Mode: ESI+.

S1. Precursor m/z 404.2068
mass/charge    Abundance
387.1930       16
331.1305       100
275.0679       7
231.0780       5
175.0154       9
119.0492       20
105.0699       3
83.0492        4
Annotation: The ion is C22H30NO6+. A better scan would help confirm this. Some main peaks are unassigned, so the spectrum may be mixed. Elutes at 595 s.

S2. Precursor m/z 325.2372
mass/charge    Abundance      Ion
233.1900       87             C16H25O+ loss of C3H8O3
215.1796       100            C16H23+ loss of C3H10O4
205.1954       16             C15H25+ loss of C4H8O4
173.1328       29             C13H17+ loss of C6H16O4
159.1172       26             C12H15+ loss of C7H18O4
149.1326       41             C11H17+ loss of C8H16O4
147.1169       25             C11H15+ loss of C8H18O4
145.1010       27             C11H13+ loss of C8H20O4
135.1169       72             C10H15+ loss of C9H18O4
133.1013       28             C10H13+ loss of C9H20O4
131.0856       17             C10H11+ loss of C9H22O4
123.1167       27             C9H15+
121.1013       73             C9H13+
119.0857       23             C9H11+
109.1013       37             C8H13+
107.0853       30             C8H11+
95.0855        44             C7H11+
93.0698        25             C7H9+
83.0855        13             C6H11+
81.0700        49             C6H9+
79.0542        22             C6H7+
67.0544        32             C5H7+
Annotation: Probably MG 16:3, C19H32O4, as [M+H]+. Elutes at 596 s.

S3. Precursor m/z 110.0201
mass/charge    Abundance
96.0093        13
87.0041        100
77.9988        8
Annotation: Probably not a sample metabolite as such: magnesium adduct ion, MgC2H4N3O+. Elutes at 597 s.

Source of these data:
Organism: Arabidopsis thaliana
Acquired on: Q Exactive
Genotype: wild type (Columbia)
Project: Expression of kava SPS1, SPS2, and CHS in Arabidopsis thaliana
Tags: kava, Piper methysticum
